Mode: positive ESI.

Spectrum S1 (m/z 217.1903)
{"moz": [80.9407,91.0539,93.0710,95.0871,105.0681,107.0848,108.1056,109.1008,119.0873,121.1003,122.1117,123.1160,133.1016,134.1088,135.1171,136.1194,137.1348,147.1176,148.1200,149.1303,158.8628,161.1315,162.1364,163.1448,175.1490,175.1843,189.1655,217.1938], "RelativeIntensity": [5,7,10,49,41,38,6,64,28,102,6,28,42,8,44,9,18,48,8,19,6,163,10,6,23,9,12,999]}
No annotation. RT 16.1 min.

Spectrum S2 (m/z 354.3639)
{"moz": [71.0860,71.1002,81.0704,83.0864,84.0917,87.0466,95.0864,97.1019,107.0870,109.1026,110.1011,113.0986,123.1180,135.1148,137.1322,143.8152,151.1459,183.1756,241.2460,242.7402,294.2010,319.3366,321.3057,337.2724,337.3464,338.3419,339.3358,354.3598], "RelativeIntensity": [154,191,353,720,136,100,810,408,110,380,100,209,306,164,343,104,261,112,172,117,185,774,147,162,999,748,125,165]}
Fragments with one fitting formula: 123.1180 C9H15+, 109.1026 C8H13+, 107.0870 C8H11+, 97.1019 C7H13+, 95.0864 C7H11+, 83.0864 C6H11+, 81.0704 C6H9+, 71.0860 C5H11+. RT 16.6 min.

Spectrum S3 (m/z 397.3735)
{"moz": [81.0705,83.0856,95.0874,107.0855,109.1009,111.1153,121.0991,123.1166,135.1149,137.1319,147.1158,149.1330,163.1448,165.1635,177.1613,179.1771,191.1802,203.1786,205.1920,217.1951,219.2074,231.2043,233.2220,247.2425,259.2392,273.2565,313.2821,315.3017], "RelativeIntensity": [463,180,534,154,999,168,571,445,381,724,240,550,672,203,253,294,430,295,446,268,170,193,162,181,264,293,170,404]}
Fragments with one fitting formula: 149.1330 C11H17+, 111.1153 C8H15+, 83.0856 C6H11+, 81.0705 C6H9+. RT 16.1 min.

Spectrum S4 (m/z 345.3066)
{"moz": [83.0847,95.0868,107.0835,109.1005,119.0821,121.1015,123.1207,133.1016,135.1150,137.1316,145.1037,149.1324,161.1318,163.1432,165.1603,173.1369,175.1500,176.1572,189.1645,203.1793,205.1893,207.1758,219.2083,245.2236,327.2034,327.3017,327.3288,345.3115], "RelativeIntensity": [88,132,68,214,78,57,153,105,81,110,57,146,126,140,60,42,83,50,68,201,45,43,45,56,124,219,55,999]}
Fragments with one fitting formula: 121.1015 C9H13+, 95.0868 C7H11+, 83.0847 C6H11+. RT 16.1 min.

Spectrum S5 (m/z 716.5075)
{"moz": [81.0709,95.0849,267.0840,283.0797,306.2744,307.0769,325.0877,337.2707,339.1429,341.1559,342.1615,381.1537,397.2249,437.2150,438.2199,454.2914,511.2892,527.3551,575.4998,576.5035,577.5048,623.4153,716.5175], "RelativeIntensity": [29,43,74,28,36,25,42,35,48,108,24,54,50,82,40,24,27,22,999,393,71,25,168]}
Ranked ion formulas (unconfirmed): C42H70NO8+ (score 0.33, explains 91%). RT 16.1 min.

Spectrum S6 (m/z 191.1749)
{"moz": [81.0408,81.0683,83.0859,93.0687,93.0865,94.9679,95.0863,96.0890,106.9635,107.0824,107.1013,109.1020,109.8716,111.1212,121.1001,122.1014,127.0460,131.8475,135.1154,136.1181,137.0218,141.9971,145.1052,149.1315,150.1094,163.1432,173.1294,191.1777], "RelativeIntensity": [12,27,66,57,10,13,99,15,10,36,18,186,10,21,130,27,16,10,316,25,10,12,10,115,12,25,27,999], "assignment": ["","","C6H11+","","","","","","","","","","","","","","","","","","","","","","","","","C12H24Na+ precursor"]}
Ion formula probably C12H24Na+. RT 16.1 min.

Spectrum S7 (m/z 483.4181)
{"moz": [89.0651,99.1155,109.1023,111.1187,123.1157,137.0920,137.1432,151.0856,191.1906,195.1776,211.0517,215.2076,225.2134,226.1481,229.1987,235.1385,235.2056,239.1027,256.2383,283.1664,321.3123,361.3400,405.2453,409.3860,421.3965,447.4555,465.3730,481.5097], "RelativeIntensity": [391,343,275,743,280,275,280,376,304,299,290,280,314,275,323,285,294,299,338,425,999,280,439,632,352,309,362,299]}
Fragments with one fitting formula: 109.1023 C8H13+, 99.1155 C7H15+. RT 16.6 min.

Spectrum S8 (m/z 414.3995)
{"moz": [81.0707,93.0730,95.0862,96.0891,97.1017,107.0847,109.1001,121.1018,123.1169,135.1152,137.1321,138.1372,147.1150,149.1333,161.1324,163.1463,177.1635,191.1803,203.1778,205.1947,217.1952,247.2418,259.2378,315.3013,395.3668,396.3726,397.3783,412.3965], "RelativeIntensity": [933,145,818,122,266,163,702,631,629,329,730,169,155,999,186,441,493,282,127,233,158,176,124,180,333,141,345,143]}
Fragments with one fitting formula: 149.1333 C11H17+, 121.1018 C9H13+, 97.1017 C7H13+, 95.0862 C7H11+, 81.0707 C6H9+. RT 16.0 min.

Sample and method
Source given for the study: eudicotyledons
MS platform: Maxis II q-TOF
Preparation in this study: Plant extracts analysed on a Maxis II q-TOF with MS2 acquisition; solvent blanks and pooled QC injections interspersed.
Run details: material: stem
Study: Various plant parts
